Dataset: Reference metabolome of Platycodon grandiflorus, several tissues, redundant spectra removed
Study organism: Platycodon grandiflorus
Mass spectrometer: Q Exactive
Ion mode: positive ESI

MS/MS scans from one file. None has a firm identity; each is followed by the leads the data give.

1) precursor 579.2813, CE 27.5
DOMINANT (above 50% of base peak)	353.2663 [C19H38NaO4+]
MINOR (5-20%)	579.2789 [C25H48NaO11S+ (precursor)] / 354.2700 / 494.2327
TRACE (below 5%)	341.0507 / 230.9934 / 249.0037 / 149.0210 / 271.0587 / 561.2626 / 115.0368 / 81.0704
Result: Probably SQMG 16:0, C25H48O11S, as [M+Na]+.

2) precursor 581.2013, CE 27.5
DOMINANT (above 50% of base peak)	355.1177 [C20H19O6+] / 323.0915 [C19H15O5+] / 153.0547 [C8H9O3+] / 151.0392 [C8H7O3+]
MAJOR (20-50%)	252.0782 [C16H12O3+•] / 111.0445 [C6H7O2+] / 65.0394 [C5H5+] / 295.0965 [C18H15O4+]
MINOR (5-20%)	110.0367 [C6H6O2+•] / 125.0599 [C7H9O2+] / 121.0288 [C7H5O2+] / 167.0706 [C9H11O3+] / 55.0188 [C3H3O+] / 245.0814 [C14H13O4+] / 367.1178 [C21H19O6+] / 267.1017 [C17H15O3+] / 207.0812 [C15H11O+] / 235.0760 [C16H11O2+] / 280.0739 / 353.1009 / 249.0916 [C17H13O2+] / 107.0495 [C7H7O+] / 265.0870 [C17H13O3+] / 161.0602 [C10H9O2+] / 93.0340 [C6H5O+] / 224.0830 / 293.0821 [C18H13O4+] / 234.0677
Result: Tentative composition C31H33O11+.

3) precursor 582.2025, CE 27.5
DOMINANT (above 50% of base peak)	137.0598 [C8H9O2+] / 179.0704 [C10H11O3+]
MAJOR (20-50%)	85.0291 [C4H5O2+] / 367.1023
MINOR (5-20%)	97.0290 [C5H5O2+] / 385.1129 [C17H21O10+] / 91.0548 [C7H7+] / 145.0496 [C6H9O4+] / 73.0292 [C3H5O2+] / 115.0394 [C5H7O3+] / 69.0343 [C4H5O+] / 163.0603 [C6H11O5+] / 127.0392 [C6H7O3+]
TRACE (below 5%)	133.0498 [C5H9O4+] / 57.0344 / 138.0632 / 231.0498 / 61.0293 / 55.0187 / 180.0735 / 295.1032 / 81.0342 / 122.0366
Result: Ion C23H36NO16+, likely [M+NH4]+ of C23H32O16; structure open.
